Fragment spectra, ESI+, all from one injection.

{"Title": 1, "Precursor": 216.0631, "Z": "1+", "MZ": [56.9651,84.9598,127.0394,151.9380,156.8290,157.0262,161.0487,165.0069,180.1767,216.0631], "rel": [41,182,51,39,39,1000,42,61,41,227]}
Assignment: [M+Na]+ of C10H11NO3, probably Phenylacetylglycine, O=C(O)CNC(=O)Cc1ccccc1. Class: Carboxylic acids and derivatives. Another ion of the same compound would help confirm this. Eluted at 2.1 min.
Peak assignments: 127.0394 = C6H7O3+ loss of C4H4NNa | 157.0262 = C8H6NaO2+ loss of C2H5NO | 216.0631 = C10H11NNaO3+ (precursor)

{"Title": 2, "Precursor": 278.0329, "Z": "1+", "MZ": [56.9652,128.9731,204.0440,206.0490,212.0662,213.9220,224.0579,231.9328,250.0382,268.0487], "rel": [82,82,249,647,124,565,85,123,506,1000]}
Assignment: Losses from the precursor: CO to 250.0382. No formula scored well. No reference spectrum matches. Eluted at 2.1 min.

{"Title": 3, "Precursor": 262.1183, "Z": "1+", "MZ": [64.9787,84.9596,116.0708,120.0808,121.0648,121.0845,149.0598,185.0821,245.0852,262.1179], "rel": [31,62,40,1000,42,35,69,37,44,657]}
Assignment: Candidate ion formulas, none certain: C13H16N3O3+ (score 0.87, explains 58%). Top candidate: [M+H]+ of C13H15N3O3. Assuming C13H16N3O3+: assigned ions: 149.0598 C9H9O2+, 121.0648 C8H9O+, 120.0808 C8H10N+, 116.0708 C5H10NO2+. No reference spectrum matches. Eluted at 1.8 min.

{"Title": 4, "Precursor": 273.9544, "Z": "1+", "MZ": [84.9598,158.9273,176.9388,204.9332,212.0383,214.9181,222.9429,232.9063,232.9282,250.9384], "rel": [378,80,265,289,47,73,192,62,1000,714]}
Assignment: Likely inorganic or metal-containing ion. Eluted at 1.9 min.

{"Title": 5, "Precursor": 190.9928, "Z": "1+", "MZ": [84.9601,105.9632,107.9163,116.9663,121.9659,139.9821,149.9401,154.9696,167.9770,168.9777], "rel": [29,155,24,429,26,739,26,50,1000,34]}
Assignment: Likely inorganic or metal-containing ion. Eluted at 2.0 min.

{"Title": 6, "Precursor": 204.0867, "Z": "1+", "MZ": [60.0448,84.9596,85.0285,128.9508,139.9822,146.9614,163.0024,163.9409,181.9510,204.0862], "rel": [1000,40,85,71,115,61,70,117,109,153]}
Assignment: Ion formula probably C8H14NO5+. Another ion of the same compound would help confirm this. Eluted at 1.7 min.
Peak assignments: 60.0448 = C2H6NO+ | 85.0285 = C4H5O2+ | 204.0862 = C8H14NO5+ (precursor)

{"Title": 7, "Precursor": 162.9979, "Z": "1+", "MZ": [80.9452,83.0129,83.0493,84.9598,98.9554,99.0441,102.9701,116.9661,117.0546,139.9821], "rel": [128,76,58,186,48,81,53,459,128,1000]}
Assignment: Likely inorganic or metal-containing ion. A better scan would help confirm this. Eluted at 1.7 min.

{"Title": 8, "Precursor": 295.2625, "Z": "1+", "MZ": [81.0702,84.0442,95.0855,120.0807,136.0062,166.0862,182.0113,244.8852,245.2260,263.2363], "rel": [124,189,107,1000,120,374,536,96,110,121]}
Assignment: Losses from the precursor: CH4O to 263.2363. By mass alone: 95.0855 C7H11+, 84.0442 C4H6NO+, 81.0702 C6H9+. Often a marker: 84.0442 (glutamate or glutamine fragment); isomers are possible. No formula scored well. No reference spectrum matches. Eluted at 1.7 min.

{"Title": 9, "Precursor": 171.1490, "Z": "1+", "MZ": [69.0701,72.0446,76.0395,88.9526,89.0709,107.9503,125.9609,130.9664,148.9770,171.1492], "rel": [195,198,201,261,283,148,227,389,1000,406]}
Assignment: Ion formula probably C9H19N2O+. Some main peaks are unassigned, so the spectrum may be mixed. Eluted at 2.1 min.

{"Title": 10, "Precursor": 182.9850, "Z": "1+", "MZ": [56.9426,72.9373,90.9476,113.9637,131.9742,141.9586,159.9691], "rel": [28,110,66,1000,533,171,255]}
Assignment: Likely inorganic or metal-containing ion. Eluted at 1.7 min.

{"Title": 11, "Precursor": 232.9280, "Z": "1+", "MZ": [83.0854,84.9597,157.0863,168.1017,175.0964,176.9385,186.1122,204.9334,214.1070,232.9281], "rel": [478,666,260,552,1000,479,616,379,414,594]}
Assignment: Likely inorganic or metal-containing ion. A better scan would help confirm this. Eluted at 2.0 min.

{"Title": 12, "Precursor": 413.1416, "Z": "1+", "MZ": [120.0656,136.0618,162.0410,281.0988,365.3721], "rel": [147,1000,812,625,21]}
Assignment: [M+H]+ of C15H20N6O8, probably N6-Threonylcarbamoyladenosine, CC(O)C(NC(=O)Nc1ncnc2c1ncn2C1OC(CO)C(O)C1O)C(=O)O. Class: Purine nucleosides. Eluted at 2.0 min.
Peak assignments: 120.0656 = C4H10NO3+ (piece *NC(C(=O)O)C(C)O) | 136.0618 = C5H6N5+ protonated adenine | 162.0410 = C6H4N5O+ | 281.0988 = C10H13N6O4+ (piece *n1cnc2c(NC(=O)NC(C(=O)O)C(C)O)ncnc21)
Structure candidates for C15H20N6O8 [M+H]+, most likely first: N6-Threonylcarbamoyladenosine, CC(O)C(NC(=O)Nc1ncnc2c1ncn2C1OC(CO)C(O)C1O)C(=O)O (76%) | none of these (24%)

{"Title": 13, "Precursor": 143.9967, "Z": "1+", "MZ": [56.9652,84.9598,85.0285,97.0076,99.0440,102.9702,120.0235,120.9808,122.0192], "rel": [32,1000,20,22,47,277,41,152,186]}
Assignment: Likely inorganic or metal-containing ion. Eluted at 1.7 min.

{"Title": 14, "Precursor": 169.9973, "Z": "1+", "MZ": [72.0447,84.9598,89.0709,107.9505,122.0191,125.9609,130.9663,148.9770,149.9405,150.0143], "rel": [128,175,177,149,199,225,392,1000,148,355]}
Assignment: Likely inorganic or metal-containing ion. Eluted at 1.8 min.

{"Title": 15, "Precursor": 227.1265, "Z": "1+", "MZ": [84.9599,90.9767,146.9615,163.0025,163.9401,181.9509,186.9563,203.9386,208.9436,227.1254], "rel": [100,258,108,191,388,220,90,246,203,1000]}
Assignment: Likely inorganic or metal-containing ion. Eluted at 2.1 min.

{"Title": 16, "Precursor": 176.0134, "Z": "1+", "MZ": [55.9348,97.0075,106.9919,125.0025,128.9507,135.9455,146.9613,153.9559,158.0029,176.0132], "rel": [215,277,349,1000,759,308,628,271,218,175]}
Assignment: Probably not a sample metabolite as such: iron adduct ion, FeC5H12O3+. A better scan would help confirm this. Eluted at 1.8 min.

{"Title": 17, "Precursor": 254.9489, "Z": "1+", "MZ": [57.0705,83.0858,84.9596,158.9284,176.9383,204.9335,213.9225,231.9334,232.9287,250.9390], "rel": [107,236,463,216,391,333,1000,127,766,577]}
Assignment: Likely inorganic or metal-containing ion. Eluted at 1.7 min.

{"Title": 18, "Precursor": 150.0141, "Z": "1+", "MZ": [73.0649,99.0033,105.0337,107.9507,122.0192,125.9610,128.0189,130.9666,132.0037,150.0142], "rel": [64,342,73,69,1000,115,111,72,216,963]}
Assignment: Losses from the precursor: H2O to 132.0037, CO to 122.0192. No formula scored well. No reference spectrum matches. Eluted at 1.7 min.

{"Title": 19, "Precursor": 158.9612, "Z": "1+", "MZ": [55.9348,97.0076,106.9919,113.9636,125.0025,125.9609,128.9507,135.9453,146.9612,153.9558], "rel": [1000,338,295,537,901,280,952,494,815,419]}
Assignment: Likely inorganic or metal-containing ion. Eluted at 2.1 min.

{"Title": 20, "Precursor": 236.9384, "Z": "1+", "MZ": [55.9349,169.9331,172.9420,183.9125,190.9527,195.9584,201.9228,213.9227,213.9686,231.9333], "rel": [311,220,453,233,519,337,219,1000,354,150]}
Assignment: Likely inorganic or metal-containing ion. Eluted at 1.7 min.

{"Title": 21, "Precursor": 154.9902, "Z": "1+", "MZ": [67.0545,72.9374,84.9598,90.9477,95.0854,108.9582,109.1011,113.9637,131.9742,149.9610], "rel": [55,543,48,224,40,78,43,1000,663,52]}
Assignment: Likely inorganic or metal-containing ion. Eluted at 1.7 min.

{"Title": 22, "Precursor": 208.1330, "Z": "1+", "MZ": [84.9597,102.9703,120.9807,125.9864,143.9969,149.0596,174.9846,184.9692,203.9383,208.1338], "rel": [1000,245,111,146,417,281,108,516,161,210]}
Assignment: Ion formula probably C12H18NO2+. Some main peaks are unassigned, so the spectrum may be mixed. Eluted at 1.7 min.

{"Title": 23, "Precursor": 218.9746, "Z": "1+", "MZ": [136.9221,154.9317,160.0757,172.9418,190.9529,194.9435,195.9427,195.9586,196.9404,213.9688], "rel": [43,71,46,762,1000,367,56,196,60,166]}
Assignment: Likely inorganic or metal-containing ion. Eluted at 1.8 min.

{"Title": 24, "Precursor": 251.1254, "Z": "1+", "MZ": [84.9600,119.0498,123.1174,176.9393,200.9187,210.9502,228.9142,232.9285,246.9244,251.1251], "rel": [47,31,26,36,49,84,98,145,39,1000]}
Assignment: Ion formula probably C12H20NaO4+. A better scan would help confirm this. Eluted at 2.0 min.

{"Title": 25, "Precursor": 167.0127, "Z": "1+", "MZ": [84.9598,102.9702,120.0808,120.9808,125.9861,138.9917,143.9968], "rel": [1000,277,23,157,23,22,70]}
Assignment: Likely inorganic or metal-containing ion. Eluted at 1.8 min.

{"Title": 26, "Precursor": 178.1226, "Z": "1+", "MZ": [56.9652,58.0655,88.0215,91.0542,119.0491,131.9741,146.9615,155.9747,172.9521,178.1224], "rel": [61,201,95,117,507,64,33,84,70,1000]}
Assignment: Ion C11H16NO+, likely [M+H]+ of C11H15NO; structure open. A better scan would help confirm this. Eluted at 1.9 min.
Peak assignments: 58.0655 = C3H8N+ | 91.0542 = C7H7+ loss of C4H9NO | 119.0491 = C8H7O+ loss of C3H9N | 178.1224 = C11H16NO+ (precursor)

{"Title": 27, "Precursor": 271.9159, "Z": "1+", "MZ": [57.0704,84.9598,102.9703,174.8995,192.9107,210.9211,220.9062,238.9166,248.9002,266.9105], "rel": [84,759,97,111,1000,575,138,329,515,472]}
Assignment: Likely inorganic or metal-containing ion. Eluted at 1.9 min.

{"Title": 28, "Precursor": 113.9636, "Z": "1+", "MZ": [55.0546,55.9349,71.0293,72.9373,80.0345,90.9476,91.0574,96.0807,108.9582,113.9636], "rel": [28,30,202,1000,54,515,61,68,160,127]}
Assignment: Probably not a sample metabolite as such: iron adduct ion, FeC2H4NO+. Eluted at 2.1 min.

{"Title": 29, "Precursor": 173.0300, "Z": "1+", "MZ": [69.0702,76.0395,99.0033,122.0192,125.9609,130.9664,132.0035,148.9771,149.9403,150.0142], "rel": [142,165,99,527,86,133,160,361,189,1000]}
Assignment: Likely inorganic or metal-containing ion. Eluted at 2.0 min.

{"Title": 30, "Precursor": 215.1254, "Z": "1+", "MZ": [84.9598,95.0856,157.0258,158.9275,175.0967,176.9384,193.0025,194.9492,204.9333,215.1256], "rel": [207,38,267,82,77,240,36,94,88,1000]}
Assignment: Likely inorganic or metal-containing ion. A better scan would help confirm this. Eluted at 2.0 min.
